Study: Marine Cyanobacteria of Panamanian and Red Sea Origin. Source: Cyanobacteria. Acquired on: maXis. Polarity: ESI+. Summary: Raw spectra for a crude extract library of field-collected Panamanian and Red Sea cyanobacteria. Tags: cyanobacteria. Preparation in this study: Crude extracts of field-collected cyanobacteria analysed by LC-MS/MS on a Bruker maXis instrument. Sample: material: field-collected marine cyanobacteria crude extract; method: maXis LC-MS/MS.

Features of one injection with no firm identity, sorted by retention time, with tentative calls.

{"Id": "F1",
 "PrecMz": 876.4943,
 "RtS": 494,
 "ions": {"313.2733": [10, "C19H37O3+"], "412.1534": 8, "465.2269": 8, "466.1697": 6, "485.2106": 10, "518.3521": 6, "593.2799": 34, "594.2738": 5, "627.6619": 8, "722.3670": 12, "723.3492": [11, "C38H51N4O8S+"], "724.3699": 6, "876.4896": [100, "C46H71N5NaO8S+ (precursor)"]}}
Annotation: Best ion formula, uncertain: C46H71N5NaO8S+. This ion alone may not settle the call.

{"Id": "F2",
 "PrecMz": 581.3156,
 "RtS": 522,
 "ions": {"145.1025": [4, "C11H13+"], "166.0940": 4, "308.6651": 4, "327.2816": 4, "411.2577": 4, "413.2161": 4, "421.2355": 20, "422.2433": 8, "423.2375": 5, "436.2648": 6, "437.2614": [5, "C30H33N2O+"], "476.2547": 8, "479.2458": [7, "C30H31N4O2+"], "480.2356": 5, "494.2718": [13, "C33H36NO3+ (loss of C2H5N3O)"], "495.2710": [5, "C31H35N4O2+ (loss of C4H6O2)"], "496.2528": [5, "C32H34NO4+ (loss of C3H7N3)"], "507.2694": [7, "C33H35N2O3+ (loss of C2H6N2O)"], "552.3008": 3, "553.2797": [19, "C33H37N4O4+ (loss of C2H4)"], "554.2860": 6, "555.2791": 5, "576.7936": 4, "578.4315": 3, "579.3073": 3, "579.3815": 5, "579.5385": 5, "581.3126": [100, "C35H41N4O4+ (precursor)"]}}
Annotation: Ion C35H41N4O4+, likely [M+H]+ of C35H40N4O4; structure open. This scan alone may not settle the call.

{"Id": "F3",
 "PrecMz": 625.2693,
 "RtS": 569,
 "ions": {"343.1937": 5, "420.2330": 6, "421.2377": 5, "451.2139": 12, "452.2153": 6, "465.2307": 11, "466.2353": 13, "467.2433": 7, "477.2620": 5, "492.2148": 7, "493.2580": 12, "494.2650": 10, "503.2447": 7, "521.2549": 12, "522.2605": 5, "523.2322": 10, "524.2444": 6, "534.2349": 5, "537.2516": 7, "538.2562": 21, "539.2573": [10, "C29H40NaO8+ (loss of C3H2O3)"], "547.2308": 6, "548.2265": 5, "565.2432": 16, "566.2452": 5, "607.2514": [5, "C32H40NaO10+ (loss of H2O)"], "608.2433": 5, "625.2643": [100, "C32H42NaO11+ (precursor)"]}}
Annotation: Best ion formula, uncertain: C32H42NaO11+. This scan alone may not settle the call.

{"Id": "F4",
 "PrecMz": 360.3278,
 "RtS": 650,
 "ions": {"105.0702": [13, "C8H9+"], "122.0964": [5, "C8H12N+"], "190.1246": [5, "C12H16NO+"], "360.3255": [100, "C24H42NO+ (precursor)"]}}
Annotation: Best ion formula, uncertain: C24H42NO+.

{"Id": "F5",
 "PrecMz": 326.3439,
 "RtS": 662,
 "ions": {"102.0901": [3, "C5H12NO+"], "114.9728": 4, "237.1120": 3, "256.2645": [34, "C16H34NO+ (loss of C5H10)"], "257.2645": 6, "267.0799": 4, "324.1571": 4, "324.2950": 4, "324.3313": 4, "326.3412": [100, "C21H44NO+ (precursor)"]}}
Annotation: [M+H]+ of C21H43NO; a weak lead is amylamine-C16:0, CCCCCCCCCCCCCCCC(=O)NCCCCC or something close to it. This scan alone may not settle the call.
Candidates for C21H43NO [M+H]+, with the chance of each: 24% amylamine-C16:0, CCCCCCCCCCCCCCCC(=O)NCCCCC; 7% N-dodecylnonanamide, CCCCCCCCCCCCNC(=O)CCCCCCCC; 7% N-(3-methylbutyl)hexadecanamide, CCCCCCCCCCCCCCCC(=O)NCCC(C)C; 62% not listed

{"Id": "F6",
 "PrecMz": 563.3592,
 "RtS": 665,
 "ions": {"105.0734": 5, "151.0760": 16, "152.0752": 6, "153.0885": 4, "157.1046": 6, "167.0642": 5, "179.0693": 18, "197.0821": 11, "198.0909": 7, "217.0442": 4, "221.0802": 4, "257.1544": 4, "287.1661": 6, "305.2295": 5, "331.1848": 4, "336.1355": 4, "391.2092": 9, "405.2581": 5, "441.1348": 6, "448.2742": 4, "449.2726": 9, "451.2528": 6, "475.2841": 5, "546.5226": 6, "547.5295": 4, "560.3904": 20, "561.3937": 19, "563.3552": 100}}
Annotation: Best ion formula, uncertain: C30H52NaO8+. This scan alone may not settle the call.

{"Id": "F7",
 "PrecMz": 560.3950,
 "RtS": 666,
 "ions": {"129.0688": 13, "133.1003": 7, "151.0728": [15, "C7H12NaO2+"], "163.1112": 10, "169.0995": 8, "179.0735": 11, "181.1202": [14, "C9H18NaO2+"], "197.0793": 21, "201.1277": [9, "C14H17O+"], "236.1627": 7, "239.0889": 10, "257.1104": 14, "262.2481": [9, "C16H33NNa+"], "278.1452": 10, "302.1414": 9, "342.2138": 11, "369.2256": 9, "391.2102": [12, "C20H32NaO6+"], "442.1294": 9, "448.2658": [18, "C23H39NNaO6+"], "451.2332": 10, "503.3249": 10, "528.4719": 9, "557.4509": 10, "558.3694": 19, "558.4636": 12, "558.5240": 10, "560.3939": [100, "C31H55NNaO6+ (precursor)"]}}
Annotation: Best ion formula, uncertain: C31H55NNaO6+. This scan alone may not settle the call.

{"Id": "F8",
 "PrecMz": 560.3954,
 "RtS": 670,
 "ions": {"142.9411": 6, "146.1162": [5, "C7H16NO2+"], "149.0226": 5, "151.0782": 7, "179.0718": [23, "C10H11O3+"], "197.0792": 13, "197.1064": 8, "208.1348": [11, "C12H18NO2+"], "211.1410": 6, "276.1126": 10, "283.1831": 6, "314.9760": 5, "334.1304": 11, "353.8526": 5, "363.1610": 7, "370.3135": [5, "C25H40NO+"], "388.7508": 6, "446.2552": [7, "C23H37NNaO6+"], "448.2686": [9, "C23H39NNaO6+"], "449.2737": 9, "503.3312": [10, "C28H48NaO6+ (loss of C3H7N)"], "523.3687": 6, "528.5195": 6, "546.2889": 5, "554.3056": 5, "558.3738": 76, "558.5266": 7, "560.3922": [100, "C31H55NNaO6+ (precursor)"]}}
Annotation: Best ion formula, uncertain: C31H55NNaO6+. This scan alone may not settle the call.

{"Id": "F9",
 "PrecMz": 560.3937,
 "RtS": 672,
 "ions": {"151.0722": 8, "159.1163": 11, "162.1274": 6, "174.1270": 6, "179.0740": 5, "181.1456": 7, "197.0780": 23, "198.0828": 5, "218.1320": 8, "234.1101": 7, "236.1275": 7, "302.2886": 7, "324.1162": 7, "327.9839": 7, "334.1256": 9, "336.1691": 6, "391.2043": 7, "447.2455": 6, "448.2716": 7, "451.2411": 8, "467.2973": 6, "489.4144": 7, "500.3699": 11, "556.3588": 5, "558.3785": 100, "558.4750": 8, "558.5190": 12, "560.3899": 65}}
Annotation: Best ion formula, uncertain: C31H55NNaO6+. This scan alone may not settle the call.

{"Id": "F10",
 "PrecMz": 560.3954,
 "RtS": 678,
 "ions": {"162.1240": [4, "C9H17NNa+"], "163.1121": [4, "C11H15O+"], "179.0685": 4, "190.1232": [7, "C12H16NO+"], "208.1348": [4, "C12H18NO2+"], "209.1362": [3, "C9H21O5+"], "216.0946": 3, "236.1269": 8, "237.1330": [4, "C10H21O6+"], "237.2179": [3, "C14H30NaO+"], "252.1219": 3, "254.1371": 10, "262.2538": 4, "276.1208": 5, "283.2705": 3, "303.1599": 3, "305.1714": 9, "306.1698": 4, "336.1431": [3, "C15H23NNaO6+"], "388.2488": [9, "C21H35NNaO4+"], "389.2487": 5, "448.2635": [8, "C23H39NNaO6+"], "449.2627": 7, "500.3701": [6, "C29H51NNaO4+ (loss of C2H4O2)"], "501.3649": 4, "558.3739": 10, "558.5255": 5, "560.3913": [100, "C31H55NNaO6+ (precursor)"]}}
Annotation: Ion C31H55NNaO6+, likely [M+Na]+ of C31H55NO6; structure open. This scan alone may not settle the call.

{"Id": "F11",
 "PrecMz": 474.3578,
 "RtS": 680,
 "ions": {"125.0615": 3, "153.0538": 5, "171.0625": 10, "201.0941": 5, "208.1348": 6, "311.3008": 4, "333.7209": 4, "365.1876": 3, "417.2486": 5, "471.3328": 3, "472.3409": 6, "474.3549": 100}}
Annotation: Best ion formula, uncertain: C29H48NO4+.

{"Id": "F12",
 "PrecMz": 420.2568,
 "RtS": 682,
 "ions": {"105.0712": [5, "C8H9+"], "107.0863": [7, "C8H11+"], "147.1146": 11, "173.1385": 6, "185.1308": [5, "C14H17+"], "259.1125": [7, "C16H19OS+"], "374.7357": 7, "420.2534": [100, "C24H38NO3S+ (precursor)"]}}
Annotation: Best ion formula, uncertain: C24H38NO3S+.

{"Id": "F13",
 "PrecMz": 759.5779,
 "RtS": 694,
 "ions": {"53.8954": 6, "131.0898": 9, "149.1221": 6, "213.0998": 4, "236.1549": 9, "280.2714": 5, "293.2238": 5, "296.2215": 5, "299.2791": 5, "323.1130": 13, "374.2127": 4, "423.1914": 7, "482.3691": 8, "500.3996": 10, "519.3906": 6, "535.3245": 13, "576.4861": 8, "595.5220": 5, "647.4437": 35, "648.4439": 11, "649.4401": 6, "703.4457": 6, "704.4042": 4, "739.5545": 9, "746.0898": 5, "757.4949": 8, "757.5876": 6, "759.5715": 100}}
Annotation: Best ion formula, uncertain: C44H80NaO8+. This scan alone may not settle the call.

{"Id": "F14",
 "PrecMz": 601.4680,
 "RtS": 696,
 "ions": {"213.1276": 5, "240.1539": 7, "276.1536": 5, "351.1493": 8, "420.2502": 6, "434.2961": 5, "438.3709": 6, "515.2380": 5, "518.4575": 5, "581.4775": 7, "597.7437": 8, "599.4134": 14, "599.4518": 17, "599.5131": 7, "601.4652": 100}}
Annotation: Best ion formula, uncertain: C32H66NaO8+. This ion alone may not settle the call.

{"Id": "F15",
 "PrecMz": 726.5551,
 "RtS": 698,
 "ions": {"121.0971": 8, "131.0840": [16, "C10H11+"], "145.1016": [10, "C11H13+"], "179.1761": 10, "215.1796": [8, "C16H23+"], "245.2298": 12, "257.2271": [27, "C19H29+"], "258.2375": 8, "260.2362": [11, "C18H30N+"], "262.2505": [14, "C18H32N+"], "272.2587": [15, "C16H34NO2+"], "274.2531": [33, "C19H32N+"], "275.2421": 22, "276.2433": 8, "292.2587": 13, "368.3172": [10, "C22H42NO3+"], "516.4861": 8, "528.4738": [15, "C35H62NO2+"], "529.4803": 9, "546.4872": [100, "C35H64NO3+"], "547.4909": 42, "548.4888": 9, "564.5005": [10, "C35H66NO4+"], "686.4380": 8, "708.5397": [89, "C41H74NO8+ (loss of H2O)"], "709.5461": 40, "710.5453": 21, "723.5239": 8}}
Annotation: Ion C41H76NO9+, likely [M+H]+ of C41H75NO9; structure open. Likely class: Sphingolipids.

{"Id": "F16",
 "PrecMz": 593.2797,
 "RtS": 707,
 "ions": {"420.2301": 7, "421.2351": 5, "433.2461": 2, "435.2533": 2, "449.2656": 2, "450.2697": 2, "475.2469": 2, "476.2524": 2, "488.2210": 3, "489.2226": [3, "C32H29N2O3+"], "491.2044": [2, "C30H27N4O3+"], "492.2156": [4, "C32H30NO4+"], "503.2454": [38, "C32H31N4O2+ (loss of C3H6O3)"], "504.2467": 15, "505.2455": 4, "521.2579": [3, "C32H33N4O3+ (loss of C3H4O2)"], "521.2908": [3, "C33H37N4O2+ (loss of C2O3)"], "522.2864": 2, "549.2856": [21, "C34H37N4O3+ (loss of CO2)"], "550.2891": 10, "551.2849": 2, "565.2786": [4, "C34H37N4O4+ (loss of CO)"], "566.2791": 3, "589.4423": 2, "590.4459": 10, "591.3844": 10, "591.4498": 3, "593.2759": [100, "C35H37N4O5+ (precursor)"]}}
Annotation: Best ion formula, uncertain: C35H37N4O5+.
Candidates for C35H36N4O5 [M+H]+, with the chance of each: 10% C=Cc1c(C)c2cc3nc(c4c5[nH]c(cc6nc(cc1[nH]2)C(C)=C6CC)c(C)c5C(=O)OC4=O)C(CCC(=O)OCC)C3C (in silico); 90% not listed

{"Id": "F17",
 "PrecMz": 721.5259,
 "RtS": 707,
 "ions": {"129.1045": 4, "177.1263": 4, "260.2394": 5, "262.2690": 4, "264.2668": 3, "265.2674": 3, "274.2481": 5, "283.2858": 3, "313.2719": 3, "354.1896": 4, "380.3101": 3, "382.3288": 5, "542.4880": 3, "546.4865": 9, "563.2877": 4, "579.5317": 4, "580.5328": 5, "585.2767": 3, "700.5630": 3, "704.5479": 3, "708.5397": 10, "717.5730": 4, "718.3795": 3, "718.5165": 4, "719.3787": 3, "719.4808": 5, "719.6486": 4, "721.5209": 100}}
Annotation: Best ion formula, uncertain: C40H74NaO9+. This ion alone may not settle the call.

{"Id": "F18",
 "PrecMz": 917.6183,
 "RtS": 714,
 "ions": {"149.0590": [7, "C9H9O2+"], "163.1115": [7, "C11H15O+"], "219.1758": [15, "C15H23O+"], "267.1228": [8, "C14H19O5+"], "415.1750": [93, "C23H27O7+"], "416.1780": 27, "471.2375": 81, "472.2412": 31, "473.2497": 7, "527.3003": [83, "C31H43O7+"], "528.3064": 26, "529.3058": 10, "563.2242": [17, "C32H35O9+"], "583.3564": [12, "C35H51O7+"], "619.2909": [15, "C36H43O9+"], "637.2991": [19, "C36H45O10+"], "675.3497": [17, "C40H51O9+"], "676.3519": 9, "693.3632": [48, "C40H53O10+"], "694.3618": 19, "695.3723": [7, "C40H55O10+"], "731.4166": [24, "C44H59O9+"], "732.4114": 11, "749.4293": [100, "C44H61O10+"], "750.4269": 49, "751.4324": 19, "805.4890": [19, "C48H69O10+"], "806.4915": 10}}
Annotation: Tentatively CC(C)(C)c1cc(CCC(=O)OCC(CO)(COC(=O)CCc2cc(C(C)(C)C)c(O)c(C(C)(C)C)c2)COC(=O)CCc2cc(C(C)(C)C)c(O)c(C(C)(C)C)c2)cc(C(C)(C)C)c1O (C56H84O10, [M+H]+).
Candidates for C56H84O10 [M+H]+, with the chance of each: 66% CC(C)(C)c1cc(CCC(=O)OCC(CO)(COC(=O)CCc2cc(C(C)(C)C)c(O)c(C(C)(C)C)c2)COC(=O)CCc2cc(C(C)(C)C)c(O)c(C(C)(C)C)c2)cc(C(C)(C)C)c1O; 34% not listed

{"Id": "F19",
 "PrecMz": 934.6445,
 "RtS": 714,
 "ions": {"149.0599": [12, "C9H9O2+"], "219.1756": [28, "C15H23O+"], "415.1745": [79, "C23H27O7+"], "416.1782": 35, "433.1852": [9, "C23H29O8+"], "471.2364": 87, "472.2372": 23, "527.2972": [96, "C31H43O7+"], "527.3653": 11, "528.3026": 41, "529.3006": 11, "563.2264": 33, "581.2380": [18, "C32H37O10+"], "583.3678": [18, "C35H51O7+"], "619.2921": 17, "620.2911": 9, "637.3016": [10, "C36H45O10+"], "639.4234": [18, "C39H59O7+"], "640.4270": [15, "C38H58NO7+"], "675.3536": 10, "676.3549": 13, "693.3578": [13, "C40H53O10+"], "731.4153": 19, "749.4259": [45, "C44H61O10+"], "750.4279": 13, "805.4823": [21, "C48H69O10+"], "806.4919": [19, "C47H68NO10+"], "934.6395": [100, "C56H88NO10+ (precursor)"]}}
Annotation: [M+NH4]+ of C56H84O10; a weak lead is CC(C)(C)c1cc(CCC(=O)OCC(CO)(COC(=O)CCc2cc(C(C)(C)C)c(O)c(C(C)(C)C)c2)COC(=O)CCc2cc(C(C)(C)C)c(O)c(C(C)(C)C)c2)cc(C(C)(C)C)c1O or something close to it. This ion alone may not settle the call.
